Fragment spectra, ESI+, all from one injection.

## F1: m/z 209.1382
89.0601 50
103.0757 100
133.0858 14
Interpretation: Likely COCCOCCOCCOCCO (C9H20O5, [M+H]+). Likely class: Organooxygen compounds. Confidence 0.71. tR 0.1 min.
Annotated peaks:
133.0858: C6H13O3+ (loss of C3H8O2)
103.0757: C5H11O2+
89.0601: C4H9O2+
Structure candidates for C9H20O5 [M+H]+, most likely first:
71% COCCOCCOCCOCCO
29% none of these

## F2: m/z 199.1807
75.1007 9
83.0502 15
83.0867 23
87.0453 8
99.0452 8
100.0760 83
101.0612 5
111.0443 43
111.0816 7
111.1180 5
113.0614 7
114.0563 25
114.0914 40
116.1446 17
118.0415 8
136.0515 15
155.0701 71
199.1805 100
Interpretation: Tentative composition C11H23N2O+. A better scan would help confirm this. Confidence 0.71. tR 0.1 min.
Annotated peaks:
199.1805: precursor
116.1446: C7H18N+ (loss of C4H5NO)
114.0914: C6H12NO+ (loss of C5H11N)
111.1180: C8H15+ (loss of C3H8N2O)
111.0816: C7H11O+ (loss of C4H12N2)
100.0760: C5H10NO+ (loss of C6H13N)
83.0867: C6H11+
83.0502: C5H7O+

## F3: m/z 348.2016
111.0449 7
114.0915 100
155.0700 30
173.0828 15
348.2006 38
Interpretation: Candidate ion formulas, none certain: C16H30NO7+ 0.67. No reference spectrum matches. tR 0.1 min.

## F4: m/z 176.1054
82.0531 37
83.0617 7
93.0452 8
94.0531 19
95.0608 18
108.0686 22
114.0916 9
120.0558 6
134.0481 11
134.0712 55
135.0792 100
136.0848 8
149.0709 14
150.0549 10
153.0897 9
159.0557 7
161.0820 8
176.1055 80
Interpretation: Small ions: 83.0617 C4H7N2+. Formula: undetermined. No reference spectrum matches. tR 0.1 min.

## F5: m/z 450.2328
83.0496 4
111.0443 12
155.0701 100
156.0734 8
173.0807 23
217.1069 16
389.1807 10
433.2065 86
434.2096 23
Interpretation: Likely 1,4,7,14,17,20-hexaoxacyclohexacosane-8,13,21,26-tetrone, O=C1CCCCC(=O)OCCOCCOC(=O)CCCCC(=O)OCCOCCO1 (C20H32O10, [M+NH4]+). Likely class: Carboxylic acids and derivatives. Confidence 0.74. tR 0.2 min.
Annotated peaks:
433.2065: C20H33O10+ (loss of NH3)
389.1807: C18H29O9+ (loss of C2H7NO)
217.1069: C10H17O5+
111.0443: C6H7O2+
83.0496: C5H7O+
Structure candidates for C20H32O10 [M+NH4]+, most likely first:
74% 1,4,7,14,17,20-hexaoxacyclohexacosane-8,13,21,26-tetrone, O=C1CCCCC(=O)OCCOCCOC(=O)CCCCC(=O)OCCOCCO1
26% none of these

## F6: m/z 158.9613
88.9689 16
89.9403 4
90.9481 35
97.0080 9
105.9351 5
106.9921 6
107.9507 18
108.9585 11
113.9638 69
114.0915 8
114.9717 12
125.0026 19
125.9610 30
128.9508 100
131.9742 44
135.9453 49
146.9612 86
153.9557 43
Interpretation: Likely inorganic or metal-containing ion. Confidence 0.80. tR 0.2 min.

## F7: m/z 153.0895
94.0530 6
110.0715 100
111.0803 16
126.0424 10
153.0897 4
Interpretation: Ion C9H13O2+, likely [M+H]+ of C9H12O2; structure open. Confidence 0.71. tR 0.1 min.
Annotated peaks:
153.0897: precursor
111.0803: C7H11O+ (loss of C2H2O)
Structure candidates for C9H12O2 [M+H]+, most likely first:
18% 3,5-Dimethoxytoluene, COc1cc(C)cc(OC)c1
7% Trimethylhydroquinone, Cc1cc(O)c(C)c(C)c1O
7% 4-methyl-2-propylcyclopent-4-ene-1,3-dione, CCCC1C(=O)C=C(C)C1=O
5% 1-(5-methoxycyclohexa-1,4-dien-1-yl)ethanone, COC1=CCC=C(C(C)=O)C1
63% none of these

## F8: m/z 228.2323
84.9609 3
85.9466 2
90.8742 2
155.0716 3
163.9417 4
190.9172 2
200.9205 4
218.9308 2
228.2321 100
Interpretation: Tentative composition C14H30NO+. A better scan would help confirm this. tR 0.2 min.

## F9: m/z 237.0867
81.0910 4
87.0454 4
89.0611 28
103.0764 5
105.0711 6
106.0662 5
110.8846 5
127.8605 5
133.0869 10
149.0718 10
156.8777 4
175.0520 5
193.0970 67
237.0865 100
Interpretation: Tentative composition C11H13N2O4+. The call may need more than this one scan. Confidence 0.63. tR 0.1 min.
Annotated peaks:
237.0865: precursor
193.0970: C10H13N2O2+ (loss of CO2)
175.0520: C9H7N2O2+ (loss of C2H6O2)
149.0718: C8H9N2O+ (loss of C3H4O3)
106.0662: C7H8N+
105.0711: C8H9+
89.0611: C4H9O2+
87.0454: C4H7O2+

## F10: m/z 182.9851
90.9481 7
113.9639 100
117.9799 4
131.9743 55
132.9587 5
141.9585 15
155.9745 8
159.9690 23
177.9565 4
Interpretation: Likely inorganic or metal-containing ion. Confidence 0.80. tR 0.2 min.

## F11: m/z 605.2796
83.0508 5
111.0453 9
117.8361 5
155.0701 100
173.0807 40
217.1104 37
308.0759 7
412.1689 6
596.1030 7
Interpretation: Tentative composition C28H45O14+. Confidence 0.75. tR 0.1 min.
Annotated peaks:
111.0453: C6H7O2+
83.0508: C5H7O+

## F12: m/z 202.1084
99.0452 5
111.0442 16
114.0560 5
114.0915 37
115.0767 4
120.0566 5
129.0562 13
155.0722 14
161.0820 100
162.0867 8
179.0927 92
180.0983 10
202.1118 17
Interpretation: Ion formula C10H12N5+; adduct and structure open. Much of the strong signal is not assigned to this ion. tR 0.1 min.

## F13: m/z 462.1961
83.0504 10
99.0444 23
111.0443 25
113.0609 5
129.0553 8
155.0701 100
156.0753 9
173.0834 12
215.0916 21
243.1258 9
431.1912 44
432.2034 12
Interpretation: Small ions: 83.0504 C5H7O+. Candidate ion formulas, none certain: C20H32NO11+ 0.48. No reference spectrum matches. tR 0.1 min.

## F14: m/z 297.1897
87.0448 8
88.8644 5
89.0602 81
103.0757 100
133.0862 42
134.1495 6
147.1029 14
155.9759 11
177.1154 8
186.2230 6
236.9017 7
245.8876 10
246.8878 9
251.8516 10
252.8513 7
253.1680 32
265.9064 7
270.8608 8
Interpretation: [M+H]+ of C13H28O7; best candidate, uncertain: hexaethylene glycol monomethyl ether, COCCOCCOCCOCCOCCOCCO. A better scan would help confirm this. Confidence 0.52. tR 0.2 min.
Annotated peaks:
147.1029: C7H15O3+
133.0862: C6H13O3+
103.0757: C5H11O2+
89.0602: C4H9O2+
87.0448: C4H7O2+
Structure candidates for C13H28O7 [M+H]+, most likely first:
52% hexaethylene glycol monomethyl ether, COCCOCCOCCOCCOCCOCCO
48% none of these

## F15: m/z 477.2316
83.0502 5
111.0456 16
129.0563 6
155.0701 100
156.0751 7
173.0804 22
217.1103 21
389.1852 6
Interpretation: Ion C22H37O11+, likely [M+H]+ of C22H36O11; structure open. Confidence 0.77. tR 0.1 min.
Annotated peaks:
129.0563: C6H9O3+
111.0456: C6H7O2+
83.0502: C5H7O+
Structure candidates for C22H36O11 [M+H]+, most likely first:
20% O=C1CCCCC(=O)OCCOCCOC(=O)CCCCC(=O)OCCOCCOCCO1 (in silico)
80% none of these

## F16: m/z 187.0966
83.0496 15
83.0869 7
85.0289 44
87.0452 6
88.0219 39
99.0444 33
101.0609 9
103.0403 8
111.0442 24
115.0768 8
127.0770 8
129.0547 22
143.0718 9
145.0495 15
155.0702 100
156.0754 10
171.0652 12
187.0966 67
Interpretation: Ion C9H15O4+, likely [M+H]+ of C9H14O4; structure open. Confidence 0.72. tR 0.1 min.
Annotated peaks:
187.0966: precursor
171.0652: C8H11O4+ (loss of CH4)
145.0495: C6H9O4+ (loss of C3H6)
143.0718: C7H11O3+ (loss of C2H4O)
129.0547: C6H9O3+ (loss of C3H6O)
127.0770: C7H11O2+ (loss of C2H4O2)
115.0768: C6H11O2+ (loss of C3H4O2)
111.0442: C6H7O2+ (loss of C3H8O2)
103.0403: C4H7O3+ (loss of C5H8O)
101.0609: C5H9O2+ (loss of C4H6O2)
99.0444: C5H7O2+ (loss of C4H8O2)
87.0452: C4H7O2+
85.0289: C4H5O2+
83.0869: C6H11+
83.0496: C5H7O+
Structure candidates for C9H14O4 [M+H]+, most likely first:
16% 4-(1-methoxyethoxy)-2,5-dimethylfuran-3-one, COC(C)OC1=C(C)OC(C)C1=O
84% none of these

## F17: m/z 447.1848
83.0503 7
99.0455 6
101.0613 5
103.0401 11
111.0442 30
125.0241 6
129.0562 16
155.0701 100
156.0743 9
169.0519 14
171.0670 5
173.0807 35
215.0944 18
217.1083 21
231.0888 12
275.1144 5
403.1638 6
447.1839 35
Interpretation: Small ions: 99.0455 C5H7O2+, 83.0503 C5H7O+. Formula: undetermined. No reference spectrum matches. tR 0.1 min.

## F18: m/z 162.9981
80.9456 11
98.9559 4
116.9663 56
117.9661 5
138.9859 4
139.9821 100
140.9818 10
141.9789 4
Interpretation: Likely inorganic or metal-containing ion. Confidence 0.80. tR 0.2 min.

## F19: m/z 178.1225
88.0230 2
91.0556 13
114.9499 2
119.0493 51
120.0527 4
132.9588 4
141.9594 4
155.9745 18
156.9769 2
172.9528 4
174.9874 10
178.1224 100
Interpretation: Tentative composition C11H16NO+. Confidence 0.87. tR 0.2 min.
Annotated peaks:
178.1224: precursor
119.0493: C8H7O+ (loss of C3H9N)
91.0556: C7H7+ (loss of C4H9NO)

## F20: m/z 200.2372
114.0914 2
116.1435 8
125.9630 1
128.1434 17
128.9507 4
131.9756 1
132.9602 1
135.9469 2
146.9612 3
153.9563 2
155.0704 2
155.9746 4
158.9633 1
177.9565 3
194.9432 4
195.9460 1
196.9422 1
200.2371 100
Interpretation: Tentative composition C13H30N+. Likely class: Organonitrogen compounds. A better scan would help confirm this. Confidence 0.90. tR 0.2 min.
Annotated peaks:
200.2371: precursor
128.1434: C8H18N+ (loss of C5H12)
116.1435: C7H18N+ (loss of C6H12)

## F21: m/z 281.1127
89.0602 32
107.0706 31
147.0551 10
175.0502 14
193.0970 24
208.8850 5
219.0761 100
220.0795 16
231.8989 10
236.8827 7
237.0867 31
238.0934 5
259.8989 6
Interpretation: Candidate ion formulas, none certain: C13H17N2O5+ 0.60. If right, neutral C13H16N2O5, [M+H]+. Under C13H17N2O5+: fragments: 237.0867 C11H13N2O4+, 219.0761 C11H11N2O3+, 193.0970 C10H13N2O2+, 175.0502 C9H7N2O2+, 147.0551 C8H7N2O+, 107.0706 C4H11O3+, 89.0602 C4H9O2+. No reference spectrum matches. tR 0.2 min.

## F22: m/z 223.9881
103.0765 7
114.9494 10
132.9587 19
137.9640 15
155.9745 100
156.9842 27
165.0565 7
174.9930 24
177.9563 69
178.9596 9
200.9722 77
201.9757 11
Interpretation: Likely inorganic or metal-containing ion. Confidence 0.80. tR 0.2 min.

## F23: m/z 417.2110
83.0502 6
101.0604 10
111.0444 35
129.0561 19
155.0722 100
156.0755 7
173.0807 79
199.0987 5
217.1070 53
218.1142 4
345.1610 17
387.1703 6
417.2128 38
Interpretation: Ion C20H33O9+, likely [M+H]+ of C20H32O9; structure open. Confidence 0.73. tR 0.1 min.
Annotated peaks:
417.2128: precursor
217.1070: C10H17O5+
199.0987: C10H15O4+
129.0561: C6H9O3+
111.0444: C6H7O2+
101.0604: C5H9O2+
83.0502: C5H7O+
Structure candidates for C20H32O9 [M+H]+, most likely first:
12% O=C1CCCCC(=O)OCCOCCOC(=O)CCCCC(=O)OCCCCO1 (in silico)
3% CC1CCOC(=O)CCCCC(=O)OCCOCCOC(=O)CCCCC(=O)O1 (in silico)
85% none of these

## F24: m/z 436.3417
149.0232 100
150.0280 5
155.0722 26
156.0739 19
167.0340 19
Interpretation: Tentative composition C26H46NO4+. Likely class: Benzene and substituted derivatives. A better scan would help confirm this. Confidence 0.82. tR 0.2 min.
Annotated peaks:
167.0340: C8H7O4+
149.0232: C8H5O3+

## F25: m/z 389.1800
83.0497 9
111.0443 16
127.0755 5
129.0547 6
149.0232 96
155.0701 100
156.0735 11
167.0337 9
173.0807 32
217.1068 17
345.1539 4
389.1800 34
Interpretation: [M+H]+ of C18H28O9; best candidate, uncertain: 1,4,7,14,17-pentaoxacyclotricosane-8,13,18,23-tetrone, O=C1CCCCC(=O)OCCOC(=O)CCCCC(=O)OCCOCCO1. Confidence 0.65. tR 0.1 min.
Annotated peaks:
389.1800: precursor
345.1539: C16H25O8+ (loss of C2H4O)
217.1068: C10H17O5+
167.0337: C8H7O4+
149.0232: C8H5O3+
129.0547: C6H9O3+
127.0755: C7H11O2+
111.0443: C6H7O2+
83.0497: C5H7O+
Structure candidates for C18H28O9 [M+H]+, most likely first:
65% 1,4,7,14,17-pentaoxacyclotricosane-8,13,18,23-tetrone, O=C1CCCCC(=O)OCCOC(=O)CCCCC(=O)OCCOCCO1
35% none of these

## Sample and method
Organism or sample type: Homo sapiens
Acquired on: Q Exactive
Preparation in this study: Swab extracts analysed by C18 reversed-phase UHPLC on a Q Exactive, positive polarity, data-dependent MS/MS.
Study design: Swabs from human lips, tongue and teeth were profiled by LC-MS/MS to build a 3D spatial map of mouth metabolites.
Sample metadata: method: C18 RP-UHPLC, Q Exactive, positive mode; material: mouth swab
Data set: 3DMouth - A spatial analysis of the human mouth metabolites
